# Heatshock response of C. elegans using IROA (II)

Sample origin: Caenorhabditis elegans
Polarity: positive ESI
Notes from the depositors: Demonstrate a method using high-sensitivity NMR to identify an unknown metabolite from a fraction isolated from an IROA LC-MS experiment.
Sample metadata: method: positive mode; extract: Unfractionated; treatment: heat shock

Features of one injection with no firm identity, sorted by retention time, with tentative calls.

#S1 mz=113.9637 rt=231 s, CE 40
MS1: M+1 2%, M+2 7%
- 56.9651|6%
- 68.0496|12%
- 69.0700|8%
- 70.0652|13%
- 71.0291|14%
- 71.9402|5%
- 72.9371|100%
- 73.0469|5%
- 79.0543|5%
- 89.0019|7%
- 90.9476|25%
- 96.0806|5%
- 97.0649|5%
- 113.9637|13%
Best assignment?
Probably not a sample metabolite as such: iron adduct ion, FeC2H4NO+. Estimated probability 0.97.

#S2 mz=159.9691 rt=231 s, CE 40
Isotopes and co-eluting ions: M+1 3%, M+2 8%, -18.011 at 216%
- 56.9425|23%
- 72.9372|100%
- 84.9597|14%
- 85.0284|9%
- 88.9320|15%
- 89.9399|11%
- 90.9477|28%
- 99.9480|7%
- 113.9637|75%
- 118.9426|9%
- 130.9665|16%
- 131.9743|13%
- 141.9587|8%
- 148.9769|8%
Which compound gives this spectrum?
Reads as inorganic or metal-containing ion. Estimated probability 0.80.

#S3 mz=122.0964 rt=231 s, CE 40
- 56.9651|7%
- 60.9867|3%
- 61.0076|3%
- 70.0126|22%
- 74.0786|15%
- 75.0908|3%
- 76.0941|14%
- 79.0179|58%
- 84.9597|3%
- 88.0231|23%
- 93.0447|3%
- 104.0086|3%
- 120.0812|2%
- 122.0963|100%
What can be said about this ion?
Ion formula probably C8H12N+. This spectrum alone may not be enough to confirm it. The spectrum may be mixed.

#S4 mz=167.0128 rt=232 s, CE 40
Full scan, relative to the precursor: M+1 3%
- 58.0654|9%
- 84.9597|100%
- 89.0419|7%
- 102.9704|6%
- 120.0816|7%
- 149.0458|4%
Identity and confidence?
Probably not a sample metabolite as such: calcium adduct ion, CaC5H7N2O2+. This scan alone may not settle the call. Estimated probability 0.84.

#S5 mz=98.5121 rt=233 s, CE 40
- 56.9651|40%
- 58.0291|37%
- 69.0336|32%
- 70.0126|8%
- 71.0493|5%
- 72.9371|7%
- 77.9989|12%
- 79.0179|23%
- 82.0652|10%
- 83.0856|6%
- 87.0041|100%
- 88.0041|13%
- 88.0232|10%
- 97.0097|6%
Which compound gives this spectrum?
Not annotated.

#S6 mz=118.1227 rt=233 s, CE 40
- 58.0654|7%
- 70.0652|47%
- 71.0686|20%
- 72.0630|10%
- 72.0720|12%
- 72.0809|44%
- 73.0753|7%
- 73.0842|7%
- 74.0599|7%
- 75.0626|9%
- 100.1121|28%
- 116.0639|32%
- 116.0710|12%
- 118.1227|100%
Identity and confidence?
Likely N,N-Diethylethanolamine, CCN(CC)CCO or a close isomer (C6H15NO, [M+H]+). Class: Organonitrogen compounds. Estimated probability 0.72. The spectrum may be mixed.
Assigned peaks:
- m/z 58.0654 C3H8N+ (C3H8O lost)
- m/z 70.0652 C4H8N+ (C2H8O lost)
- m/z 72.0809 C4H10N+ (C2H6O lost)
- m/z 74.0599 C3H8NO+ (C3H8 lost)
- m/z 100.1121 C6H14N+ (H2O lost)
- m/z 118.1227 precursor
Ranked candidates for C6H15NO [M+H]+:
- N,N-Diethylethanolamine, CCN(CC)CCO 41%
- none of these 59%

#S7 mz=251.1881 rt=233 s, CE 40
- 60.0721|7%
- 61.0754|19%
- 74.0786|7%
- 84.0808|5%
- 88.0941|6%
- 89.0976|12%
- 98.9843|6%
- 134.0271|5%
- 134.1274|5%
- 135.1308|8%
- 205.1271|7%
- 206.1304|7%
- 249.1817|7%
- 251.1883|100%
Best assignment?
Losses from the precursor: C2H7N to 206.1304. Fragments with one fitting formula: 84.0808 C5H10N+.

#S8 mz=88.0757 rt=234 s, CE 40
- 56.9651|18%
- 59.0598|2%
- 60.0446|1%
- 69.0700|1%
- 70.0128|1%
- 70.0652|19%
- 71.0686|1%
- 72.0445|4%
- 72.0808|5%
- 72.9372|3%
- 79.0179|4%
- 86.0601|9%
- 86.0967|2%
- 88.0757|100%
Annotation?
Likely formula C4H9NO ([M+H]+, ion C4H10NO+).

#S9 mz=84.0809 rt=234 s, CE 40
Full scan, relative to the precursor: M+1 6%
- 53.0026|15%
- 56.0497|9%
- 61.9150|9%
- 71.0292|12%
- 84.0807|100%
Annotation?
Ion formula probably C5H10N+.

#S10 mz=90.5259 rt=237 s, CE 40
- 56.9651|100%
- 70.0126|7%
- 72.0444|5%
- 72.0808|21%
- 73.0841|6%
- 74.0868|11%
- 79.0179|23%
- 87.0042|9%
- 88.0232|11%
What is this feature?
No annotation. The spectrum may be mixed.

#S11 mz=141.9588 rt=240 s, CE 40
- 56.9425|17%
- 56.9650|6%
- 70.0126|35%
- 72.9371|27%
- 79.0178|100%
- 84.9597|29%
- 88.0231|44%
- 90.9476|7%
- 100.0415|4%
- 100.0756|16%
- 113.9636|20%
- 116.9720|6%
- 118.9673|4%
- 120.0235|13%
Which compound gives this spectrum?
Reads as inorganic or metal-containing ion. This scan alone may not settle the call. Estimated probability 0.78. The spectrum may be mixed.

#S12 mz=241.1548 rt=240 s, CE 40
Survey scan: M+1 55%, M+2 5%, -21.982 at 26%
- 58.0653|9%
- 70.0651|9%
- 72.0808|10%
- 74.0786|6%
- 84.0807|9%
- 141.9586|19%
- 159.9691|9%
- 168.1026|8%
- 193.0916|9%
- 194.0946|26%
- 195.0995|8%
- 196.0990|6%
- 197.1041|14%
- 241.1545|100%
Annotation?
Fragments with one fitting formula: 84.0807 C5H10N+, 72.0808 C4H10N+, 70.0651 C4H8N+, 58.0653 C3H8N+.

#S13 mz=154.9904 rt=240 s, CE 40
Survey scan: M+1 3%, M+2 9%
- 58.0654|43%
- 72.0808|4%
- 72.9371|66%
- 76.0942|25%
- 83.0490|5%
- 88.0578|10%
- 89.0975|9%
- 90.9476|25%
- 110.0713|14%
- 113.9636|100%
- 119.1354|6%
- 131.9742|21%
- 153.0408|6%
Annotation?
Reads as inorganic or metal-containing ion. Estimated probability 0.80.

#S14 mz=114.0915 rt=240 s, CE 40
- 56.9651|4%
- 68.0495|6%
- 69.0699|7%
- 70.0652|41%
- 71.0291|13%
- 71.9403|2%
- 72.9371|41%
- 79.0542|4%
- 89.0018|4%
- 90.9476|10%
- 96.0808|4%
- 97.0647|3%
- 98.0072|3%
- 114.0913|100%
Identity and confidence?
Composition C6H12NO+; not identified further. The spectrum may be mixed.

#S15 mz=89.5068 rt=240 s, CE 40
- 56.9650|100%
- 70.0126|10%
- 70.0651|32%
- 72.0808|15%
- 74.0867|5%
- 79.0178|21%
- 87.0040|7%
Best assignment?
No annotation. The spectrum may be mixed.

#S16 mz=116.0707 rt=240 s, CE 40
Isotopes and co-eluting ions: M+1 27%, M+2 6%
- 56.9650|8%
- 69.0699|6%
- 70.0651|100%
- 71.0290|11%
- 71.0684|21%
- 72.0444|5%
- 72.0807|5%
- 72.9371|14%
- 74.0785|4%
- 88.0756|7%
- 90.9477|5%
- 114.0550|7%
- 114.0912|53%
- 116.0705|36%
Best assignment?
Losses from the precursor: CH2O2 to 70.0651. Fragments with one fitting formula: 114.0550 C5H8NO2+, 88.0756 C4H10NO+, 72.0807 C4H10N+, 70.0651 C4H8N+, 69.0699 C5H9+.

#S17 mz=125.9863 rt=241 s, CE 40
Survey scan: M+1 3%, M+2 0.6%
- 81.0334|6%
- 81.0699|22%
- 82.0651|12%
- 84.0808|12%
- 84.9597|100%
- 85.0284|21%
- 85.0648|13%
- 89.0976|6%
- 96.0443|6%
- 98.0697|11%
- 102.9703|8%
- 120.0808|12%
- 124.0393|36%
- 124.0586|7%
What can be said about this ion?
Unknown.

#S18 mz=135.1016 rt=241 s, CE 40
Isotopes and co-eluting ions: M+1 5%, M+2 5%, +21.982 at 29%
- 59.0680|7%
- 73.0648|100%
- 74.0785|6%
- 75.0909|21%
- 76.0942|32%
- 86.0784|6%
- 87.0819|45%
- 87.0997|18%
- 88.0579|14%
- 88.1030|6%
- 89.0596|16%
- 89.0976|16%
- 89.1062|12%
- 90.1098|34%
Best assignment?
Likely formula C6H14O3 ([M+H]+, ion C6H15O3+).

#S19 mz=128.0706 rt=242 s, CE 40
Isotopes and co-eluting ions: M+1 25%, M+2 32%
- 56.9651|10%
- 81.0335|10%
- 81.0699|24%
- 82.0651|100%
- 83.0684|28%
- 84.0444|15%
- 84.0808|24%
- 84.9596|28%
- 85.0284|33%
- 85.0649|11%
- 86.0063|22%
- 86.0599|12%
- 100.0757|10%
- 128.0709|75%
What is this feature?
Losses from the precursor: C2H2O to 86.0599, HNCO to 85.0649, CO2 to 84.0808, CH2O2 to 82.0651. Fragments with one fitting formula: 100.0757 C5H10NO+, 86.0599 C4H8NO+, 85.0649 C5H9O+, 85.0284 C4H5O2+, 84.0808 C5H10N+, 84.0444 C4H6NO+, 82.0651 C5H8N+, 81.0699 C6H9+, 81.0335 C5H5O+.

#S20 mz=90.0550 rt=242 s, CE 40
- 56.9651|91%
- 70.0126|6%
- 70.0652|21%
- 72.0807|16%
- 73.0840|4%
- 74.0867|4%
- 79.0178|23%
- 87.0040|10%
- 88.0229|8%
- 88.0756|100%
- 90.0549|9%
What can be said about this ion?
No annotation. The spectrum may be mixed.

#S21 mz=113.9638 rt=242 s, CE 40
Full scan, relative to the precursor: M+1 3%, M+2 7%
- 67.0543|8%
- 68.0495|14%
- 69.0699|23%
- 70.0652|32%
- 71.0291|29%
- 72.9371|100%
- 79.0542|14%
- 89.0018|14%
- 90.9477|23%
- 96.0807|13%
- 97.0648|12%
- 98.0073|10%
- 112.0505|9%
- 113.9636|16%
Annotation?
Unassigned.

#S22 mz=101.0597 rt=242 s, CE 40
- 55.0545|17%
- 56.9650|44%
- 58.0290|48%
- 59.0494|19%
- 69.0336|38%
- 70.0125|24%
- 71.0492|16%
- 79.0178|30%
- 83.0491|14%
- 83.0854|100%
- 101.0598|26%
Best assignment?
Losses from the precursor: CH4O to 69.0336. Fragments with one fitting formula: 83.0491 C5H7O+, 71.0492 C4H7O+, 69.0336 C4H5O+, 59.0494 C3H7O+, 58.0290 C2H4NO+, 55.0545 C4H7+. The spectrum may be mixed.

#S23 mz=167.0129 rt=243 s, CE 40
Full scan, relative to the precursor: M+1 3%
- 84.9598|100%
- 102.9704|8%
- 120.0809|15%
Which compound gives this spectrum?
Probably not a sample metabolite as such: calcium adduct ion, CaC5H7N2O2+. Estimated probability 0.86.

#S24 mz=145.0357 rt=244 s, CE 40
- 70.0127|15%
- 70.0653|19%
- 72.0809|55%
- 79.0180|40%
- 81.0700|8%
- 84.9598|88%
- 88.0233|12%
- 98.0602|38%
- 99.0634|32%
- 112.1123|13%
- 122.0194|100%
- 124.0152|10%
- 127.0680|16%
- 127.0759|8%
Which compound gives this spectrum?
Fragments with one fitting formula: 79.0180 C5H3O+. The spectrum may be mixed.

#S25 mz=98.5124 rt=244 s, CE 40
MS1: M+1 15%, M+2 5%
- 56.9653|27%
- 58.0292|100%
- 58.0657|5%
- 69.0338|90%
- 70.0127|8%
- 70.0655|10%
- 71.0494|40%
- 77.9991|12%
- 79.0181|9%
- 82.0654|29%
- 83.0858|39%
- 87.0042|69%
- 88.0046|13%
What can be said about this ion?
Unassigned.

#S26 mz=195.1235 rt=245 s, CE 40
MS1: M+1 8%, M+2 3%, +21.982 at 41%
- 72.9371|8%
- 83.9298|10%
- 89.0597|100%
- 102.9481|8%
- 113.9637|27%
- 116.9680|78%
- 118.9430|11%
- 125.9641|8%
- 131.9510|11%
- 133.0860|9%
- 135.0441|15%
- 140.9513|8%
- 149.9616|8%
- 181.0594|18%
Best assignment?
Fragments with one fitting formula: 133.0860 C6H13O3+, 89.0597 C4H9O2+.

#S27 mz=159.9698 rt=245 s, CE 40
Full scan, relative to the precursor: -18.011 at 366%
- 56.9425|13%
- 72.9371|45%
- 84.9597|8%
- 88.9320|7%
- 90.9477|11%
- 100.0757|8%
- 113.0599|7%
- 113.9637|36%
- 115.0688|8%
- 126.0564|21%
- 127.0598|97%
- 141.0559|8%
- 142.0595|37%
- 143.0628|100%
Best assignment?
Losses from the precursor: CH2O2 to 113.9637.

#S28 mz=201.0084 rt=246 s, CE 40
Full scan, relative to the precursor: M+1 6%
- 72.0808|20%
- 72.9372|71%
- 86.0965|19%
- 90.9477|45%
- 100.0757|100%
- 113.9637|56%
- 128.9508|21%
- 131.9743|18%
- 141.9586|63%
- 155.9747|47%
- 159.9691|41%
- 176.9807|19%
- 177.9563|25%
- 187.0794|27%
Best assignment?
Reads as inorganic or metal-containing ion. Estimated probability 0.65.

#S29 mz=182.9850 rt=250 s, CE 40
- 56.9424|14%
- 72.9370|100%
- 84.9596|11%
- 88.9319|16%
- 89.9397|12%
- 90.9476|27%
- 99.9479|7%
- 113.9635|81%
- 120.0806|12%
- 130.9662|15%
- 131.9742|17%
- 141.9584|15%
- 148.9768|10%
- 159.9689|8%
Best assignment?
Reads as inorganic or metal-containing ion. Estimated probability 0.80.
